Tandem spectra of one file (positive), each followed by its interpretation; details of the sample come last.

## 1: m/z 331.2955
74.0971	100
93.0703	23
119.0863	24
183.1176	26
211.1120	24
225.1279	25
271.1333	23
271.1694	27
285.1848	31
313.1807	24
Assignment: Fragments with one fitting formula: 119.0863 C9H11+, 93.0703 C7H9+, 74.0971 C4H12N+. It comes off at 8.5 min.

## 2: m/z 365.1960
57.0706	24	C4H9+
59.0498	100	C3H7O+
74.0969	14
95.0857	11	C7H11+
107.0857	11	C8H11+
119.0858	9	C9H11+
157.1012	9	C12H13+
171.1173	10	C13H15+
185.1326	10	C14H17+
199.1119	9	C14H15O+
Assignment: C20H29O6+; most likely C20H28O6 as [M+H]+. No structure assigned. It comes off at 9.0 min.

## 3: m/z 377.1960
107.0860	96	C8H11+
119.0855	96	C9H11+
135.0802	87	C9H11O+
171.1172	77	C13H15+
183.1175	84	C14H15+
211.1114	93	C15H15O+
239.1063	83
257.1166	100
271.1328	95	C17H19O3+
299.1638	80
Assignment: C21H29O6+; most likely C21H28O6 as [M+H]+. No structure assigned. It comes off at 7.0 min.

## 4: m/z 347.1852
185.0962	55	C13H13O+
199.1126	55	C14H15O+
213.1274	50	C15H17O+
227.1063	52	C15H15O2+
241.1214	56
269.1163	54
269.1530	52
301.1785	58
329.1750	54	C20H25O4+ (loss of H2O)
347.1850	100	C20H27O5+ precursor
Assignment: Composition C20H27O5+; not identified further. It comes off at 7.2 min.

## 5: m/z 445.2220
74.0971	100
93.0705	29	C7H9+
107.0858	26	C8H11+
119.0858	29	C9H11+
133.1015	24	C10H13+
145.1015	27	C11H13+
415.0713	39
429.0855	30
430.0927	59
445.2274	66	C25H33O7+ precursor
Assignment: Tentative composition C25H33O7+. It comes off at 8.8 min.

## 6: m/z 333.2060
81.0703	16	C6H9+
95.0858	16	C7H11+
98.9846	100
119.0860	17	C9H11+
157.1010	16	C12H13+
171.1166	20	C13H15+
213.1277	18	C15H17O+
241.1227	16
273.1482	21
333.2068	18	C20H29O4+ precursor
Assignment: Composition C20H29O4+; not identified further. It comes off at 8.7 min.

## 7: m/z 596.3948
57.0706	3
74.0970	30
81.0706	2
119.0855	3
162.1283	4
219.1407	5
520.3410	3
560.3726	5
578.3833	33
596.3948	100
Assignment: Composition C36H54NO6+; not identified further. It comes off at 7.9 min.

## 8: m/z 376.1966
69.0341	100	C4H5O+
74.0970	41	C4H12N+
83.0497	31	C5H7O+
87.0443	9	C4H7O2+
101.0598	4	C5H9O2+
155.0704	19	C8H11O3+
169.0859	9	C9H13O3+
220.1352	7
316.1920	4
344.1901	11
Assignment: Tentative composition C17H30NO8+. It comes off at 8.3 min.

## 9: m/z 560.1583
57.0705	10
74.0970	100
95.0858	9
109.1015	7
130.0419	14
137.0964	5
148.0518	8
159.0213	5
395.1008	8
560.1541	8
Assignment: Fragments with one fitting formula: 109.1015 C8H13+, 95.0858 C7H11+, 74.0970 C4H12N+, 57.0705 C4H9+. It comes off at 8.8 min.

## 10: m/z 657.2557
212.1073	19	C14H14NO+
239.1176	15	C15H15N2O+
241.1334	6	C15H17N2O+
254.1052	23	C15H14N2O2+•
267.1126	100	C16H15N2O2+
284.1155	12	C16H16N2O3+•
285.1229	10
326.0899	4
339.0967	10	C15H17NO8+•
399.1184	8	C20H19N2O7+
Assignment: Tentative composition C35H37N4O9+. Class: Tetrapyrroles and derivatives. It comes off at 8.3 min.

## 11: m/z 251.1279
95.0859	32	C7H11+
107.0857	34	C8H11+
121.1014	36	C9H13+
131.0857	36	C10H11+
145.1012	54	C11H13+
149.0961	56	C10H13O+
163.1115	42	C11H15O+ (loss of C3H4O3)
173.0965	38	C12H13O+ (loss of C2H6O3)
191.1064	100	C12H15O2+ (loss of C2H4O2)
219.1017	36	C13H15O3+ (loss of CH4O)
Assignment: C14H19O4+; most likely C14H18O4 as [M+H]+. No structure assigned. It comes off at 7.9 min.

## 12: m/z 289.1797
145.1015	46	C11H13+
159.1168	51	C12H15+
173.0966	53	C12H13O+
187.1114	63	C13H15O+
201.1274	43	C14H17O+ (loss of C4H8O2)
215.1064	64	C14H15O2+ (loss of C4H10O)
229.1209	70
243.1379	44	C16H19O2+ (loss of C2H6O)
271.1695	44	C18H23O2+ (loss of H2O)
289.1803	100	C18H25O3+ precursor
Assignment: Composition C18H25O3+; not identified further. It comes off at 8.0 min.

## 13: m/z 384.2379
57.0706	11	C4H9+
74.0971	100
95.0861	4
107.0861	4	C8H11+
121.1018	5	C9H13+
218.0566	11
271.1340	4
289.1437	5	C17H21O4+ (loss of C3H13NO2)
321.1695	5	C18H25O5+ (loss of C2H9NO)
349.1657	5
Assignment: Tentative composition C20H34NO6+. It comes off at 6.8 min.

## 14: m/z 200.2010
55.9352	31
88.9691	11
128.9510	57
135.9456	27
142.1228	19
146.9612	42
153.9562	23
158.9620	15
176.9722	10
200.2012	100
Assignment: Tentative composition C12H26NO+. Some main peaks are unassigned, so the spectrum may be mixed. It comes off at 8.5 min.

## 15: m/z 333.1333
115.0392	22	C5H7O3+
135.0802	17	C9H11O+
171.0805	24	C12H11O+
185.0963	24	C13H13O+
199.1118	18	C14H15O+
213.0907	46	C14H13O2+
227.1064	30	C15H15O2+
255.1014	18	C16H15O3+ (loss of C2H6O3)
259.0964	47	C15H15O4+ (loss of C3H6O2)
287.1277	100	C17H19O4+ (loss of CH2O2)
Assignment: C18H21O6+; most likely C18H20O6 as [M+H]+. No structure assigned. It comes off at 9.0 min.

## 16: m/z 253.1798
57.0706	67	C4H9+
95.0495	20	C6H7O+
98.9846	100
113.0598	10	C6H9O2+
119.0856	12	C9H11+
161.0961	15
179.1068	14	C11H15O2+ (loss of C4H10O)
197.1171	96	C11H17O3+ (loss of C4H8)
211.1119	10
253.1826	13	C15H25O3+ precursor
Assignment: C15H25O3+; most likely C15H24O3 as [M+H]+. No structure assigned. It comes off at 8.8 min.

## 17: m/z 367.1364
95.0857	3	C7H11+
107.0856	3	C8H11+
145.1012	3	C11H13+
173.0963	3	C12H13O+
187.1121	4	C13H15O+
195.0629	35	C8H12NaO4+
215.1067	3	C14H15O2+
229.1224	4	C15H17O2+
281.0997	44	C12H18NaO6+ (loss of C4H6O2)
367.1360	100	C16H24NaO8+ precursor
Assignment: Tentative composition C16H24NaO8+. It comes off at 7.4 min.

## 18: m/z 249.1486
105.0703	44	C8H9+
119.0858	67	C9H11+
133.1014	56	C10H13+
161.0960	68	C11H13O+ (loss of C4H8O2)
175.0758	52	C11H11O2+ (loss of C4H10O)
175.1118	63	C12H15O+ (loss of C3H6O2)
189.0910	78	C12H13O2+ (loss of C3H8O)
189.1275	100	C13H17O+ (loss of C2H4O2)
231.1396	50
249.1500	67	C15H21O3+ precursor
Assignment: C15H21O3+; most likely C15H20O3 as [M+H]+. No structure assigned. It comes off at 8.1 min.

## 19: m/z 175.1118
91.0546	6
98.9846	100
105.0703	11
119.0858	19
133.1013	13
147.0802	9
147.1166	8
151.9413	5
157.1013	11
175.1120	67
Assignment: Composition C12H15O+; not identified further. It comes off at 8.7 min.

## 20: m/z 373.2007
74.0971	100
93.0704	39	C7H9+
107.0861	42	C8H11+
145.1014	41	C11H13+
157.1013	40	C12H13+
173.0963	39	C12H13O+
239.1065	47	C16H15O2+
267.1375	44
313.1433	48	C19H21O4+ (loss of C3H8O)
373.2042	59	C22H29O5+ precursor
Assignment: C22H29O5+; most likely C22H28O5 as [M+H]+. No structure assigned. It comes off at 7.0 min.

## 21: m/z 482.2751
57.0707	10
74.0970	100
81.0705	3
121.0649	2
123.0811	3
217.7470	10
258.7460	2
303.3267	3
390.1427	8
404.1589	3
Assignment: Formula candidates: C25H40NO8+ (score 0.38, explains 43%). Fragments with one fitting formula: 74.0970 C4H12N+. It comes off at 7.6 min.

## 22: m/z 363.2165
95.0858	25	C7H11+
107.0859	40	C8H11+
125.0961	30	C8H13O+
145.1008	25	C11H13+
161.0963	44	C11H13O+
171.1173	30	C13H15+
187.1110	27
189.0915	37	C12H13O2+
221.1170	100	C13H17O3+
345.2087	26
Assignment: C21H31O5+; most likely C21H30O5 as [M+H]+. No structure assigned. It comes off at 8.2 min.

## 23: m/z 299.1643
147.0804	24	C10H11O+
155.0855	23	C12H11+
211.1117	22	C15H15O+ (loss of C4H8O2)
217.8866	23
225.1268	21
239.1061	26
239.1441	27	C17H19O+ (loss of C2H4O2)
253.1582	37
281.1527	28
299.1637	100	C19H23O3+ precursor
Assignment: Composition C19H23O3+; not identified further. It comes off at 8.3 min.

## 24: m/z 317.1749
107.0859	28	C8H11+
183.1171	36	C14H15+
197.0962	30	C14H13O+
211.1126	39	C15H15O+
243.1380	30	C16H19O2+ (loss of C3H6O2)
257.1199	40
257.1523	44
271.1686	35
299.1638	29
317.1737	100	C19H25O4+ precursor
Assignment: Composition C19H25O4+; not identified further. It comes off at 8.3 min.

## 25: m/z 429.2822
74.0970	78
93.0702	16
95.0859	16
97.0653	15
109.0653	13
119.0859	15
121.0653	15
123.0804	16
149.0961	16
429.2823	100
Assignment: Fragments with one fitting formula: 149.0961 C10H13O+, 123.0804 C8H11O+, 121.0653 C8H9O+, 119.0859 C9H11+, 109.0653 C7H9O+, 97.0653 C6H9O+, 95.0859 C7H11+, 93.0702 C7H9+, 74.0970 C4H12N+. It comes off at 8.0 min.

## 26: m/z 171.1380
57.0706	54	C4H9+
67.0549	5	C5H7+
72.0450	12
83.0861	4	C6H11+ (loss of C4H8O2)
89.0714	14
109.1015	6	C8H13+ (loss of C2H6O2)
127.1119	5	C8H15O+ (loss of C2H4O)
143.0857	4
156.0935	5
171.1374	100	C10H19O2+ precursor
Assignment: Tentatively 2-hydroxyethyl octanoate, CCCCCCCC(=O)OCCO (C10H20O3, [M+H-H2O]+). It comes off at 8.2 min.
Candidates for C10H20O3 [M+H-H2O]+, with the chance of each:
2-hydroxyethyl octanoate, CCCCCCCC(=O)OCCO: 0.53
other: 0.47

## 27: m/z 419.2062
57.0706	43	C4H9+
71.0861	52	C5H11+
74.0970	100
75.1003	20
85.1017	26	C6H13+
107.0858	14	C8H11+
119.0856	15	C9H11+
149.0234	50	C8H5O3+
217.9228	17
419.2108	20	C23H31O7+ precursor
Assignment: Composition C23H31O7+; not identified further. It comes off at 7.4 min.

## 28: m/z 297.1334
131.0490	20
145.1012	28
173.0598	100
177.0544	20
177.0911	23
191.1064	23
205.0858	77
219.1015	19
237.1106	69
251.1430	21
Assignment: Fragments with one fitting formula: 145.1012 C11H13+, 131.0490 C9H7O+. It comes off at 8.0 min.

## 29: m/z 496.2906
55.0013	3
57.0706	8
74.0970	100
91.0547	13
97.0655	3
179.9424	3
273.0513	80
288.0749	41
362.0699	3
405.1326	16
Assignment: Fragments with one fitting formula: 91.0547 C7H7+, 74.0970 C4H12N+. It comes off at 8.9 min.

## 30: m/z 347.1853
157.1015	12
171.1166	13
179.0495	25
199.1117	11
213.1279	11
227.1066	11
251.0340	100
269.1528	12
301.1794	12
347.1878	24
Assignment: Composition C20H27O5+; not identified further. It comes off at 8.4 min.

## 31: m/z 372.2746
56.9811	5
57.0704	9	C4H9+
74.0970	100	C4H12N+
83.0858	6	C6H11+
185.1852	6
303.3358	12
312.1635	7
358.3768	7
Assignment: Tentative composition C20H38NO5+. It comes off at 8.6 min.

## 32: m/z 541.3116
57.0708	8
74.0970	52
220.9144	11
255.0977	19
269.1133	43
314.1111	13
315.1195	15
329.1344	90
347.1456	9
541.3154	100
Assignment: Formula candidates: C27H45N2O9+ (score 0.44, explains 81%). Fragments with one fitting formula: 74.0970 C4H12N+. It comes off at 8.1 min.

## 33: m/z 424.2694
57.0706	10	C4H9+
74.0970	100	C4H12N+
101.0602	4	C5H9O2+
121.1015	2
145.0846	2
303.3377	4
Assignment: Tentative composition C23H38NO6+. It comes off at 8.8 min.

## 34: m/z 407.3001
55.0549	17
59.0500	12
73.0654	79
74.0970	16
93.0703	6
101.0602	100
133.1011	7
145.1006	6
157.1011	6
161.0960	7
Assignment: Fragments with one fitting formula: 157.1011 C12H13+, 133.1011 C10H13+, 101.0602 C5H9O2+, 93.0703 C7H9+, 74.0970 C4H12N+, 73.0654 C4H9O+. It comes off at 8.0 min.

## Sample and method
Source given for the study: environmental samples
Instrument: Q Exactive HF
Preparation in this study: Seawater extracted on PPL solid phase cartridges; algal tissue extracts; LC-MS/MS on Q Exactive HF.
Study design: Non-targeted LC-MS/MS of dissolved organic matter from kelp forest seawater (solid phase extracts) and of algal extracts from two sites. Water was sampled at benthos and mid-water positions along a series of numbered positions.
Sample metadata: extract: PPL solid phase extraction; material: seawater dissolved organic matter; water position: Mid_water; setting: kelp forest site 1
Data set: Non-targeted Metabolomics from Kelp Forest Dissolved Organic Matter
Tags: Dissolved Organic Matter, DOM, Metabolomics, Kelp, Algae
